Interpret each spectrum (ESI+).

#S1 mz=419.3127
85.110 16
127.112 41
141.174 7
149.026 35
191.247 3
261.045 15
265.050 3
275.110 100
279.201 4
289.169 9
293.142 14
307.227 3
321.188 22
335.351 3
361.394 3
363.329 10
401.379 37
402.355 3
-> Best ion formula, uncertain: C26H43O4+. This scan alone may not settle the call. Some main peaks are unassigned, so the spectrum may be mixed. Retention 2515 s.

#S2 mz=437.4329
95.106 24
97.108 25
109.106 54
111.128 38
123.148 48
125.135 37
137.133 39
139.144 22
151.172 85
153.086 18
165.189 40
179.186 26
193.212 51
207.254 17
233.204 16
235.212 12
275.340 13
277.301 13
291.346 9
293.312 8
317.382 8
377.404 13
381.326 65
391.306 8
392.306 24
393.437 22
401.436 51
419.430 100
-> Ion formula C29H57O2+; adduct and structure open. This scan alone may not settle the call. Some main peaks are unassigned, so the spectrum may be mixed. Retention 2456 s.

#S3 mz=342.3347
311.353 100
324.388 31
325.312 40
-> Best ion formula, uncertain: C21H44NO2+. Retention 2458 s.

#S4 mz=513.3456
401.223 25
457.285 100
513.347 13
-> Best ion formula, uncertain: C32H50O3P+. Retention 2500 s.
Peaks:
  m/z 513.347 precursor
  m/z 457.285 C28H42O3P+
  m/z 401.223 C24H34O3P+
Candidates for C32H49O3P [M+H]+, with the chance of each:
  CC(C)COp1oc2c(C(C)(C)C)cc(C(C)(C)C)cc2c2cc(C(C)(C)C)cc(C(C)(C)C)c2o1: 0.12
  CCCCOp1oc2c(C(C)(C)C)cc(C(C)(C)C)cc2c2cc(C(C)(C)C)cc(C(C)(C)C)c2o1 (in silico): 0.08
  CC(C)COp1oc2c(CC(C)C)cc(CC(C)C)cc2c2cc(CC(C)C)cc(CC(C)C)c2o1: 0.04
  other: 0.76

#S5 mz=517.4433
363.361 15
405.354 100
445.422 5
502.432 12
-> Ranked ion formulas (unconfirmed): C30H61O6+ (64% of fragment height). If right, neutral C30H60O6, [M+H]+. If C30H61O6+: peaks explained: 445.422 C27H57O4+, 405.354 C23H49O5+. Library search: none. Retention 2455 s.

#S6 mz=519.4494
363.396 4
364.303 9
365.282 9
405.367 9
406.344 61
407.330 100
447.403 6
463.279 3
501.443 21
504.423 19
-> Ranked ion formulas (unconfirmed): C32H59N2O3+ (27% of fragment height). If right, neutral C32H58N2O3, [M+H]+. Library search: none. Retention 2471 s.

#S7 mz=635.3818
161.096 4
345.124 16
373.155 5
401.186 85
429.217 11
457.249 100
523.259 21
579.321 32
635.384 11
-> Precursor loses C4H8 to 579.321. Ranked ion formulas (unconfirmed): C39H56O5P+ (100% of fragment height). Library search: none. Retention 2527 s.

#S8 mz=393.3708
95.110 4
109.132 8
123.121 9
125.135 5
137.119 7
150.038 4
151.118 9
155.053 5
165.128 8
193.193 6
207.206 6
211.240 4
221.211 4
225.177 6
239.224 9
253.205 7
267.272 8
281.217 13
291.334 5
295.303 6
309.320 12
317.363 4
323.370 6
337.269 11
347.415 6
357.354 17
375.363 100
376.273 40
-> Probably FA 26:2, C26H48O2, as [M+H]+. Retention 2551 s.
Peaks:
  m/z 375.363 C26H47O+

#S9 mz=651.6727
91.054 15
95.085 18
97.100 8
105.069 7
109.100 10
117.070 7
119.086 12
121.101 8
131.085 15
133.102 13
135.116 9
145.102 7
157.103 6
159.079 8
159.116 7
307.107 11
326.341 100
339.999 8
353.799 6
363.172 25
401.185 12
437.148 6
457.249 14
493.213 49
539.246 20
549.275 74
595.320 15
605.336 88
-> Best ion formula, uncertain: C42H87N2O2+. This scan alone may not settle the call. Some main peaks are unassigned, so the spectrum may be mixed. Retention 2464 s.

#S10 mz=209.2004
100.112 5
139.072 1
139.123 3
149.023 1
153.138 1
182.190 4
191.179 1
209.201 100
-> Likely formula C13H24N2 ([M+H]+, ion C13H25N2+). Retention 2465 s.
Peaks:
  m/z 209.201 precursor
  m/z 182.190 C12H24N+
  m/z 153.138 C9H17N2+
  m/z 139.123 C8H15N2+
  m/z 100.112 C6H14N+

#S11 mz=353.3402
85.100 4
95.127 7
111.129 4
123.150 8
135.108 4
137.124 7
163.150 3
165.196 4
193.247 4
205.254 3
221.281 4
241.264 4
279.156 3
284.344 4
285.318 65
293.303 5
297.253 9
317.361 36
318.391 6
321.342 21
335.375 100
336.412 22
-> Ion formula C23H45O2+; adduct and structure open. This scan alone may not settle the call. Some main peaks are unassigned, so the spectrum may be mixed. Retention 2548 s.

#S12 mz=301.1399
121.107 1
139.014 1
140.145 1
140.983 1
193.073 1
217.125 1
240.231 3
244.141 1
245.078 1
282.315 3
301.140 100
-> Best ion formula, uncertain: C16H22NaO4+. Retention 2520 s.

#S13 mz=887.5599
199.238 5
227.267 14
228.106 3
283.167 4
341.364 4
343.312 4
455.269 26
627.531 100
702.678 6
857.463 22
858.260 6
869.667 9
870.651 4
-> Probably PI 38:4, C47H83O13P, as [M+H]+. Retention 2473 s.
Peaks:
  m/z 627.531 C41H71O4+
  m/z 455.269 C28H40O3P+

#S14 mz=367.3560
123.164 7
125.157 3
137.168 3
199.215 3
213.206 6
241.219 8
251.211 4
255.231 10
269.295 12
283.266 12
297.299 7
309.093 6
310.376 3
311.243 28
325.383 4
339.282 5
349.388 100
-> Best ion formula, uncertain: C24H47O2+. Some main peaks are unassigned, so the spectrum may be mixed. Retention 2507 s.

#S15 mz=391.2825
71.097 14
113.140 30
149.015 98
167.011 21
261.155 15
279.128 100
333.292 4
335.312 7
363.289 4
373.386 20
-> Best ion formula, uncertain: C24H39O4+. This scan alone may not settle the call. Some main peaks are unassigned, so the spectrum may be mixed. Retention 2489 s.

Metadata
Species: Homo sapiens
Acquired on: LTQ Orbitrap Velos
Material: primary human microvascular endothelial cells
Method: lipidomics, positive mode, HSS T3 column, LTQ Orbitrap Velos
Extract: MPLEx chloroform phase (lipids)
Time: 36 h
Treatment: mock infection
Title: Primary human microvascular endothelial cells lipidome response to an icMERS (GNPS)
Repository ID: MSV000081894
